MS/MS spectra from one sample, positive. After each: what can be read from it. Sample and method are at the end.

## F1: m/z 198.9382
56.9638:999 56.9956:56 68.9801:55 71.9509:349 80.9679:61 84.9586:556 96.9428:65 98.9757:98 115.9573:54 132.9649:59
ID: Reads as inorganic or metal-containing ion. RT = 109 s

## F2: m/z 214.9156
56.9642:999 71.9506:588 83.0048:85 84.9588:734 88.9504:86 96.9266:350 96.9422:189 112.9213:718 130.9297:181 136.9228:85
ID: Reads as inorganic or metal-containing ion. RT = 112 s

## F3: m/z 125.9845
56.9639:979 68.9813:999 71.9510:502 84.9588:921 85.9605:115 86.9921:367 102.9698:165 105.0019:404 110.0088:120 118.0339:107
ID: Likely magnesium adduct ion: MgC3H4NOS+. RT = 116 s

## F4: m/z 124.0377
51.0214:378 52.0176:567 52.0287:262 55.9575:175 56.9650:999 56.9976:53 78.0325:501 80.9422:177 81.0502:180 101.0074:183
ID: Best ion formula, uncertain: C6H6NO2+. Some main peaks are unassigned, so the spectrum may be mixed. RT = 126 s

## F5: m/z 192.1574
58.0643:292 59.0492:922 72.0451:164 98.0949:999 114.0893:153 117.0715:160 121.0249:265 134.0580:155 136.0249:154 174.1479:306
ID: Likely formula C9H21NO3 ([M+H]+, ion C9H22NO3+). RT = 126 s.
Ranked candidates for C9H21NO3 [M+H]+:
Triisopropanolamine, CC(O)CN(CC(C)O)CC(C)O 0.32
not listed 0.68
Assigned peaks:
58.0643 C3H8N+ (C6H14O3 lost)
59.0492 C3H7O+ (C6H15NO2 lost)
98.0949 C6H12N+ (C3H10O3 lost)
114.0893 C6H12NO+ (C3H10O2 lost)
174.1479 C9H20NO2+ (H2O lost)

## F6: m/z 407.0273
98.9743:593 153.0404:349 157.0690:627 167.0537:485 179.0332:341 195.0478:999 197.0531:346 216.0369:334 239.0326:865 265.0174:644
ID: No confident formula. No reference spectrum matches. RT = 127 s

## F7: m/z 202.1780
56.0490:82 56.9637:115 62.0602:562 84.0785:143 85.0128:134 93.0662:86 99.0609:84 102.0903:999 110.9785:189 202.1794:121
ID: Likely formula C11H23NO2 ([M+H]+, ion C11H24NO2+). RT = 129 s.
Ranked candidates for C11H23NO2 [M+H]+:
4-Hydroxy-1-(2-hydroxyethyl)-2,2,6,6-tetramethylpiperidine, CC1(C)CC(O)CC(C)(C)N1CCO 0.21
not listed 0.79
Assigned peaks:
56.0490 C3H6N+ (C8H18O2 lost)
62.0602 C2H8NO+ (C9H16O lost)
102.0903 C5H12NO+ (C6H12O lost)
202.1794 precursor

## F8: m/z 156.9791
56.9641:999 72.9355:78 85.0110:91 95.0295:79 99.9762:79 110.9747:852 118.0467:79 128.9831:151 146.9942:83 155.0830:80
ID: Best ion formula, uncertain: C2H5O6S+. RT = 133 s.
Assigned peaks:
110.9747 CH3O4S+ (CH2O2 lost)
128.9831 CH5O5S+ (CO lost)

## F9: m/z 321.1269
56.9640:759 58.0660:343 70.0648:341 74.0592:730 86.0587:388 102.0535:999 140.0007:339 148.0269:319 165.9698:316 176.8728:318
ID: Best ion formula, uncertain: C12H21N2O8+. RT = 134 s

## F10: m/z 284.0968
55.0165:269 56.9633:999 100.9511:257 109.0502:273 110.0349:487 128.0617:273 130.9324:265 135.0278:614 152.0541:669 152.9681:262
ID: Best ion formula, uncertain: C10H14N5O5+. RT = 144 s.
Ranked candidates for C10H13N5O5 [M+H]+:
Guanosine, Nc1nc2c(ncn2C2OC(CO)C(O)C2O)c(=O)[nH]1 0.10
Nn1cnc2c(ncn2C2OC(CO)C(O)C2O)c1=O 0.04
not listed 0.86
Assigned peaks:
55.0165 C3H3O+
109.0502 C4H5N4+ (C6H9NO5 lost)
135.0278 C4H7O5+ (C6H7N5 lost)
152.0541 C4H10NO5+ (C6H4N4 lost)

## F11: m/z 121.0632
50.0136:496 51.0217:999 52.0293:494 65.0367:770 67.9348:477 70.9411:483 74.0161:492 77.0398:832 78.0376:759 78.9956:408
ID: Composition C8H9O+; not identified further. This scan alone may not settle the call. RT = 157 s

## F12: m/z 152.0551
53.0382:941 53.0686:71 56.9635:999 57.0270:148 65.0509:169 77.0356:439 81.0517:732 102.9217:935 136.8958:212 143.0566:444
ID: Best ion formula, uncertain: C5H6N5O+. This scan alone may not settle the call. Some main peaks are unassigned, so the spectrum may be mixed. RT = 160 s

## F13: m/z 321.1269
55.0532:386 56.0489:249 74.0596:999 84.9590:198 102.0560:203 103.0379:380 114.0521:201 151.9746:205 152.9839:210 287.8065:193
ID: Best ion formula, uncertain: C12H21N2O8+. RT = 166 s

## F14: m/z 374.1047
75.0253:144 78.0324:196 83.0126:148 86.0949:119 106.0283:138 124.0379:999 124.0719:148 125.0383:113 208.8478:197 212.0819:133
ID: Best ion formula, uncertain: C15H20NO10+. This scan alone may not settle the call. RT = 170 s.
Assigned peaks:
78.0324 C5H4N+
83.0126 C4H3O2+
86.0949 C5H12N+
106.0283 C6H4NO+
124.0379 C6H6NO2+
212.0819 C14H12O2+•

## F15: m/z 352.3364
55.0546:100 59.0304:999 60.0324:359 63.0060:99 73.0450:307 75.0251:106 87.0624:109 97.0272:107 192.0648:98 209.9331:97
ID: By mass alone: 55.0546 C4H7+. No confident formula. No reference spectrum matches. RT = 175 s

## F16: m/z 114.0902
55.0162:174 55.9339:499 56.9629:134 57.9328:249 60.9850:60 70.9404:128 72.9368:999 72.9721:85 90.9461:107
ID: Reads as inorganic or metal-containing ion. RT = 179 s

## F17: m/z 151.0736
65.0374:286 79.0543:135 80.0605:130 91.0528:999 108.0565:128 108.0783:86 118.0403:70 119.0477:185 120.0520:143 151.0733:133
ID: Likely formula C9H10O2 ([M+H]+, ion C9H11O2+). RT = 181 s.
Assigned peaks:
65.0374 C5H5+ (C4H6O2 lost)
79.0543 C6H7+ (C3H4O2 lost)
91.0528 C7H7+ (C2H4O2 lost)
108.0565 C7H8O+•
119.0477 C8H7O+ (CH4O lost)
151.0733 precursor

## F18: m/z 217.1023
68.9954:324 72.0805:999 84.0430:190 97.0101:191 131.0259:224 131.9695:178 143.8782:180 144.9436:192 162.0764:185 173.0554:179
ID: No confident formula. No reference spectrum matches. RT = 184 s

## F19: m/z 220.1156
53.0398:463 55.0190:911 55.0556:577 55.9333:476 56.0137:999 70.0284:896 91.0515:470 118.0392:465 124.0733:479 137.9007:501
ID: Best ion formula, uncertain: C9H18NO5+. This scan alone may not settle the call. RT = 194 s

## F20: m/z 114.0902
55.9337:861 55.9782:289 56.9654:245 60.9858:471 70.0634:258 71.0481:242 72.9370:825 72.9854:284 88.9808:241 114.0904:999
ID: Best ion formula, uncertain: C6H12NO+. Some main peaks are unassigned, so the spectrum may be mixed. RT = 207 s

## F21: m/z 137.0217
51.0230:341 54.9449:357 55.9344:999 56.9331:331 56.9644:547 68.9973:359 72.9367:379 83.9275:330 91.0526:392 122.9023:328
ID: Composition C7H5O3+; not identified further. This scan alone may not settle the call. Some main peaks are unassigned, so the spectrum may be mixed. RT = 213 s

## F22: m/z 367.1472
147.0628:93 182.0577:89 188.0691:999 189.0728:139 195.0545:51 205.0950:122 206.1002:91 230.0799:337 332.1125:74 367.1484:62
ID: Likely formula C17H22N2O7 ([M+H]+, ion C17H23N2O7+). This scan alone may not settle the call. RT = 220 s.
Ranked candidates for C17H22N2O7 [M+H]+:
O=C(O)C(Cc1c[nH]c2ccccc12)NC1OC(CO)C(O)C(O)C1O 0.04
1-beta-D-Glucopyranosyl-L-tryptophan, NC(Cc1cn(C2OC(CO)C(O)C(O)C2O)c2ccccc12)C(=O)O 0.03
N-(1-Deoxy-1-fructosyl)tryptophan, O=C(O)C(Cc1c[nH]c2ccccc12)NCC1(O)OC(CO)C(O)C1O 0.03
NC(Cc1c[nH]c2ccccc12)C(=O)OCC1OC(O)C(O)C(O)C1O 0.03
not listed 0.87
Assigned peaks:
182.0577 C12H8NO+ (C5H15NO6 lost)
188.0691 C11H10NO2+ (C6H13NO5 lost)
195.0545 C12H7N2O+ (C5H16O6 lost)
205.0950 C11H13N2O2+ (C6H10O5 lost)
206.1002 C8H16NO5+ (C9H7NO2 lost)
230.0799 C13H12NO3+ (C4H11NO4 lost)
367.1484 precursor

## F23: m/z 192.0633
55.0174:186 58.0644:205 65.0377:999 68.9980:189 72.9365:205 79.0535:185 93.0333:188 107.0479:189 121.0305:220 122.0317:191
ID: Best ion formula, uncertain: C10H10NO3+. RT = 250 s.
Assigned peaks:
55.0174 C3H3O+ (C7H7NO2 lost)
65.0377 C5H5+ (C5H5NO3 lost)
79.0535 C6H7+ (C4H3NO3 lost)
93.0333 C6H5O+ (C4H5NO2 lost)
107.0479 C7H7O+ (C3H3NO2 lost)

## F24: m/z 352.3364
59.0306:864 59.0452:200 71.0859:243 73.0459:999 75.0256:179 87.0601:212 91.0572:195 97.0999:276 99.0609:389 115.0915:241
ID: By mass alone: 97.0999 C7H13+, 71.0859 C5H11+. No confident formula. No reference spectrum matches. RT = 253 s

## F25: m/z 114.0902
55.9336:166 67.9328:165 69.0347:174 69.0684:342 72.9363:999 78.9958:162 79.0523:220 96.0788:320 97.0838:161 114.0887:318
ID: Composition C6H12NO+; not identified further. Some main peaks are unassigned, so the spectrum may be mixed. RT = 254 s

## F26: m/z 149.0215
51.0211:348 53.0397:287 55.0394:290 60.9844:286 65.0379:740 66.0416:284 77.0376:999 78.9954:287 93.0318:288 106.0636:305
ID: Best ion formula, uncertain: C8H5O3+. Some main peaks are unassigned, so the spectrum may be mixed. RT = 258 s

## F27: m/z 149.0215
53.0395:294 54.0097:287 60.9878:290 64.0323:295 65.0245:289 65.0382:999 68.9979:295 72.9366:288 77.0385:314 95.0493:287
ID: Composition C8H5O3+; not identified further. This scan alone may not settle the call. RT = 285 s

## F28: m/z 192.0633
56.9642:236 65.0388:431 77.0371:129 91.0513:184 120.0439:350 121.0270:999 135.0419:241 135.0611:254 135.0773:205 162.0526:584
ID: Likely formula C10H9NO3 ([M+H]+, ion C10H10NO3+). RT = 291 s.
Assigned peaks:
65.0388 C5H5+ (C5H5NO3 lost)
77.0371 C6H5+ (C4H5NO3 lost)
120.0439 C7H6NO+ (C3H4O2 lost)
121.0270 C7H5O2+ (C3H5NO lost)
135.0419 C8H7O2+ (C2H3NO lost)
162.0526 C9H8NO2+ (CH2O lost)

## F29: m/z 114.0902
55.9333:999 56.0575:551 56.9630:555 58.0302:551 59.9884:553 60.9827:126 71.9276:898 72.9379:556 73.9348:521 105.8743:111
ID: Composition C6H12NO+; not identified further. This scan alone may not settle the call. Some main peaks are unassigned, so the spectrum may be mixed. RT = 299 s

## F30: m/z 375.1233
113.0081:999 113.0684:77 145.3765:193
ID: Best ion formula, uncertain: C14H24NaO10+. This scan alone may not settle the call. RT = 301 s.
Ranked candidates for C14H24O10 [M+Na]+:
CCOC1OC(COC(=O)CC(C)(O)CC(=O)O)C(O)C(O)C1O 0.10
CCOC1OC(CO)C(OC(=O)CC(C)(O)CC(=O)O)C(O)C1O 0.03
not listed 0.87
Assigned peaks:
113.0081 CH5O6+

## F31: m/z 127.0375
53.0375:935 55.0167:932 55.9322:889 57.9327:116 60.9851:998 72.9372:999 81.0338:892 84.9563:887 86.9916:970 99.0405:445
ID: Best ion formula, uncertain: C6H7O3+. Some main peaks are unassigned, so the spectrum may be mixed. RT = 303 s

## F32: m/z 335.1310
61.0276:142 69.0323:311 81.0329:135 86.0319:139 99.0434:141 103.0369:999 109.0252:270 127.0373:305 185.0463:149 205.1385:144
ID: Best ion formula, uncertain: C14H23O9+. Some main peaks are unassigned, so the spectrum may be mixed. RT = 306 s

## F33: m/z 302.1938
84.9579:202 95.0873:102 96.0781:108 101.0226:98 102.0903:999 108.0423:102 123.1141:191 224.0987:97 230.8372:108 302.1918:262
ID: Best ion formula, uncertain: C15H28NO5+. RT = 322 s.
Ranked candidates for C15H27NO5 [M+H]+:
CC1(C)CC(OC(=O)CCC(=O)O)CC(C)(C)N1CCO 0.17
CCON1C(C)(C)CC(OC(=O)CCC(=O)O)CC1(C)C 0.11
COCCN1C(C)CC(OC(=O)CCC(=O)O)CC1(C)C 0.04
not listed 0.68
Assigned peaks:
101.0226 C4H5O3+
102.0903 C5H12NO+
302.1918 precursor

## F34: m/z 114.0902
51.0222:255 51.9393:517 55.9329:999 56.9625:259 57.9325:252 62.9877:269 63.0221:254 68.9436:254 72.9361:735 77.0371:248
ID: Best ion formula, uncertain: C6H12NO+. Some main peaks are unassigned, so the spectrum may be mixed. RT = 324 s

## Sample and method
Organism or sample type: Brachypodium distachyon
Acquired on: 6520 Quadrupole Time-of-Flight LC/MS
Sample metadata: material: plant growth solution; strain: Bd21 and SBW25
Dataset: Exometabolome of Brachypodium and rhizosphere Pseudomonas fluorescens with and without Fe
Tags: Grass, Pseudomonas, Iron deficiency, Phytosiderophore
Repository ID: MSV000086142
